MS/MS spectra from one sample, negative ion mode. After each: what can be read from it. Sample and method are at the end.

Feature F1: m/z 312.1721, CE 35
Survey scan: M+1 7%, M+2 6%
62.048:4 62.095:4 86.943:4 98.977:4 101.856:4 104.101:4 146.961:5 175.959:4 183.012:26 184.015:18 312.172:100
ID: Composition C17H27O3S-; not identified further. What was isolated is the M+1 isotope of that ion. RT = 9.2 min

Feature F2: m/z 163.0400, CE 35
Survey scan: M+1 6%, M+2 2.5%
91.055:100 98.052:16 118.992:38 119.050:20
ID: Likely Phenylpyruvic acid, O=C(O)C(=O)Cc1ccccc1 (C9H8O3, [M-H]-). Likely class: Benzene and substituted derivatives. RT = 9.2 min.
Ranked candidates for C9H8O3 [M-H]-: Phenylpyruvic acid, O=C(O)C(=O)Cc1ccccc1 (0.87); none of these (0.13)
Peak formulas, by exact mass: m/z 119.050 C8H7O- loss of CO2; m/z 91.055 C7H7- (piece *Cc1ccccc1)

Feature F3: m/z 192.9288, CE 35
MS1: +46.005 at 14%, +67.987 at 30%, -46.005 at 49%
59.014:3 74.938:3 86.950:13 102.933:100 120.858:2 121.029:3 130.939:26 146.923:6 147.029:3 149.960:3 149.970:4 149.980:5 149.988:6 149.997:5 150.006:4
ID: Likely inorganic or metal-containing ion. RT = 9.2 min

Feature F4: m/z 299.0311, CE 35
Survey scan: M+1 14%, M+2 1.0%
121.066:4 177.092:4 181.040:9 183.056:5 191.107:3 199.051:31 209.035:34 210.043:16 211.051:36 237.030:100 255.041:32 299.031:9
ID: [M-H]- of C14H8N2O6; best candidate, uncertain: Cinnabarinic acid, Nc1c(C(=O)O)c2nc3c(C(=O)O)cccc3oc-2cc1=O. Likely class: Diazanaphthalenes. RT = 9.2 min.
Ranked candidates for C14H8N2O6 [M-H]-: Cinnabarinic acid, Nc1c(C(=O)O)c2nc3c(C(=O)O)cccc3oc-2cc1=O (0.51); none of these (0.49)
Peak formulas, by exact mass: m/z 299.031 precursor; m/z 255.041 C13H7N2O4- loss of CO2; m/z 211.051 C12H7N2O2- loss of C2O4; m/z 199.051 C11H7N2O2- loss of C3O4; m/z 183.056 C11H7N2O-

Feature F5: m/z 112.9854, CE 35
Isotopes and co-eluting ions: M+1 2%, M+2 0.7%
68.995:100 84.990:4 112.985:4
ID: [M-H]- of C2HF3O2; best candidate, uncertain: Trifluoroacetic acid, O=C(O)C(F)(F)F. Likely class: Carboxylic acids and derivatives. RT = 9.2 min.
Ranked candidates for C2HF3O2 [M-H]-: Trifluoroacetic acid, O=C(O)C(F)(F)F (0.60); none of these (0.40)
Peak formulas, by exact mass: m/z 112.985 precursor; m/z 84.990 CF3O- loss of CO; m/z 68.995 CF3- loss of CO2

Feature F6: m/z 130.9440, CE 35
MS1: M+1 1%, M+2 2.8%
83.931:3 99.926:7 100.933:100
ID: Likely inorganic or metal-containing ion. RT = 9.2 min

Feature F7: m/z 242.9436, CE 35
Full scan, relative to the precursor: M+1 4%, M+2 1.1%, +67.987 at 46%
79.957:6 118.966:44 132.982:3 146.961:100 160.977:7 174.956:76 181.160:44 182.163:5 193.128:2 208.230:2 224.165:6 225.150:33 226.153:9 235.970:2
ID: Likely inorganic or metal-containing ion. This scan alone may not settle the call. RT = 9.2 min

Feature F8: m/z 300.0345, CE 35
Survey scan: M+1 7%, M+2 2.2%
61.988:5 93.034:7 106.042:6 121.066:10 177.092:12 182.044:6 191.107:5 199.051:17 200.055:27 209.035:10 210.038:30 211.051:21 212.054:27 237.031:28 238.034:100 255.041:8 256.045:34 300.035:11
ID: Composition C14H7N2O6-; not identified further. What was isolated is the M+1 isotope of that ion. RT = 9.2 min

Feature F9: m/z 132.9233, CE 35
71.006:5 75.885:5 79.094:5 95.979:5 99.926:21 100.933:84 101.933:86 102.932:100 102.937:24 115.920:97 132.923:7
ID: Likely inorganic or metal-containing ion. RT = 9.2 min

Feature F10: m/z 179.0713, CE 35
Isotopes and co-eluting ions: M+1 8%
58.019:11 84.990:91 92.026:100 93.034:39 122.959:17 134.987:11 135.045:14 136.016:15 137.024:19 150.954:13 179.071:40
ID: [M-H]- of C10H12O3; best candidate, uncertain: Propylparaben, CCCOC(=O)c1ccc(O)cc1. Likely class: Benzene and substituted derivatives. RT = 9.2 min.
Ranked candidates for C10H12O3 [M-H]-: Propylparaben, CCCOC(=O)c1ccc(O)cc1 (0.63); Isopropylparaben, CC(C)OC(=O)c1ccc(O)cc1 (0.06); propyl 3-hydroxybenzoate, CCCOC(=O)c1cccc(O)c1 (0.04); none of these (0.27)
Peak formulas, by exact mass: m/z 179.071 precursor; m/z 137.024 C7H5O3- loss of C3H6; m/z 136.016 C7H4O3-•; m/z 135.045 C8H7O2- loss of C2H4O; m/z 93.034 C6H5O- loss of C4H6O2; m/z 92.026 C6H4O-•

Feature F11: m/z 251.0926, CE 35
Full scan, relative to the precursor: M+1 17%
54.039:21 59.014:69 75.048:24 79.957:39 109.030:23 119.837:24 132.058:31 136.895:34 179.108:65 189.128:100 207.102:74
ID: Ion formula probably C13H15O5-. RT = 9.2 min.
Ranked candidates for C13H16O5 [M-H]-: CC1=C(C=CC(=O)C(=O)O)C(C)(C)CC(O)C1=O (in silico) (0.05); 3-[4-(2-carboxyethyl)-3-methoxyphenyl]propanoic acid, COc1cc(CCC(=O)O)ccc1CCC(=O)O (0.05); none of these (0.90)
Peak formulas, by exact mass: m/z 207.102 C12H15O3- loss of CO2; m/z 179.108 C11H15O2- loss of C2O3; m/z 132.058 C9H8O-•; m/z 109.030 C6H5O2-; m/z 59.014 C2H3O2-

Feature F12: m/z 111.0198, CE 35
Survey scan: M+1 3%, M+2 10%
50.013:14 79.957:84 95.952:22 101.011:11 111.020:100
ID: Likely inorganic or metal-containing ion. RT = 9.2 min

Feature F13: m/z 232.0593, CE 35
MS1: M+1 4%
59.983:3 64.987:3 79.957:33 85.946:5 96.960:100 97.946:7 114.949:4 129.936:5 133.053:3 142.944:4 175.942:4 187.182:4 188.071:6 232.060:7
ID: Likely inorganic or metal-containing ion. RT = 9.2 min

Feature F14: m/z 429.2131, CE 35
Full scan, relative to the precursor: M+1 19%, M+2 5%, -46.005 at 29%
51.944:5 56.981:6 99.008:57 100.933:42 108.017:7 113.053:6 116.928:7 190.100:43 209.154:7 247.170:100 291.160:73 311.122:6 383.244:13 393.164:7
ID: Ion formula probably C21H33O9-. RT = 9.2 min.
Peak formulas, by exact mass: m/z 291.160 C17H23O4-; m/z 247.170 C16H23O2-; m/z 209.154 C13H21O2-; m/z 190.100 C12H14O2-•; m/z 99.008 C4H3O3-

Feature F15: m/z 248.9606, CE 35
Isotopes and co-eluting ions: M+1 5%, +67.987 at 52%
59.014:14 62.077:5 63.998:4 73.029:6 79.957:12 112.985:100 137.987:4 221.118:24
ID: Reads as salt cluster ion (C4H2O6F3Na2-). This scan alone may not settle the call. RT = 9.2 min

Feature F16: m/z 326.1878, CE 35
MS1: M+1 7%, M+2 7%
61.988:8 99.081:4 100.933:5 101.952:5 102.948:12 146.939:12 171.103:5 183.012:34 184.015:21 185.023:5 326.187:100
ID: Composition C18H29O3S-; not identified further. What was isolated is the M+1 isotope of that ion. RT = 9.2 min

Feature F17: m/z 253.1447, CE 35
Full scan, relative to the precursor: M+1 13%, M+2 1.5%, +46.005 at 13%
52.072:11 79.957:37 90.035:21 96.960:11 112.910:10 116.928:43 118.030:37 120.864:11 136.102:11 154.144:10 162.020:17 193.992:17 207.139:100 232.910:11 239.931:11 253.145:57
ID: Composition C14H21O4-; not identified further. This scan alone may not settle the call. Some main peaks are unassigned, so the spectrum may be mixed. RT = 9.2 min

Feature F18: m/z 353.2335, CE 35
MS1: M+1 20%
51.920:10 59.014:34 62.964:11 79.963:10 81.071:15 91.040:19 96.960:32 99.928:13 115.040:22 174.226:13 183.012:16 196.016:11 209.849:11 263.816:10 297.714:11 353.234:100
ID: Ion formula probably C20H33O5-. RT = 9.2 min

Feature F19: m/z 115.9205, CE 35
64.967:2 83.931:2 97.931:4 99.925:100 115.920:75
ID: Likely inorganic or metal-containing ion. This scan alone may not settle the call. RT = 9.2 min

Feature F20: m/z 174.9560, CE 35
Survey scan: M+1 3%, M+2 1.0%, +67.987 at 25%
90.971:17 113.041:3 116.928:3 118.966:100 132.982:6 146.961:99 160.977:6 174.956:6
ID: Reads as calcium adduct ion (CaC3H3O6-). RT = 9.2 min

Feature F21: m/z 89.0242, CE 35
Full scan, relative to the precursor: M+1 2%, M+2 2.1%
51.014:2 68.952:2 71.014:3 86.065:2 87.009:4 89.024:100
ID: Ion formula probably C3H5O3-. RT = 9.2 min

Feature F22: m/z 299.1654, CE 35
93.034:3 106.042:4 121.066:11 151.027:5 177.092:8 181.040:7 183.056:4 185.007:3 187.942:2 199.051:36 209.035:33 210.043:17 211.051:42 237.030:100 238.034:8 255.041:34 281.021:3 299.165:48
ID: Ion formula probably C19H23O3-. Some main peaks are unassigned, so the spectrum may be mixed. The spectrum may be mixed. RT = 9.3 min

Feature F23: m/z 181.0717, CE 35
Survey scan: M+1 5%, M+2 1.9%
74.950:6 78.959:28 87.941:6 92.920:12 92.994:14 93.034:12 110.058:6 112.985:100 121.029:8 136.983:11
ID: Ion formula probably C6H13O6-. Some main peaks are unassigned, so the spectrum may be mixed. RT = 9.3 min

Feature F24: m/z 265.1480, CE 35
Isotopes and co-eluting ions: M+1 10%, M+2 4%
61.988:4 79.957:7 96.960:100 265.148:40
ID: [M-H]- of C12H26O4S; probably Dodecyl sulfate, CCCCCCCCCCCCOS(=O)(=O)O or a near isomer. Likely class: Organic sulfuric acids and derivatives. RT = 9.3 min.
Ranked candidates for C12H26O4S [M-H]-: Dodecyl sulfate, CCCCCCCCCCCCOS(=O)(=O)O (0.73); none of these (0.27)
Peak formulas, by exact mass: m/z 265.148 precursor; m/z 96.960 HO4S-

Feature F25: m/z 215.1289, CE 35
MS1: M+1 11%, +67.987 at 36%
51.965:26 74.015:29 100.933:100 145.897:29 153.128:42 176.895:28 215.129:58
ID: Likely formula C11H20O4 ([M-H]-, ion C11H19O4-). Some main peaks are unassigned, so the spectrum may be mixed. RT = 9.3 min

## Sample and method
Source: Homo sapiens
MS platform: Thermo Fusion Tribrid Orbitrap
Study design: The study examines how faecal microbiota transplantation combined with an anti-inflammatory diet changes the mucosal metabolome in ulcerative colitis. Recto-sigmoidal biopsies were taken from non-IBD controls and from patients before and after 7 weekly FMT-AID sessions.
Clinical group: ulcerative colitis
Material: colon biopsy
Treatment: after FMT-AID
Sample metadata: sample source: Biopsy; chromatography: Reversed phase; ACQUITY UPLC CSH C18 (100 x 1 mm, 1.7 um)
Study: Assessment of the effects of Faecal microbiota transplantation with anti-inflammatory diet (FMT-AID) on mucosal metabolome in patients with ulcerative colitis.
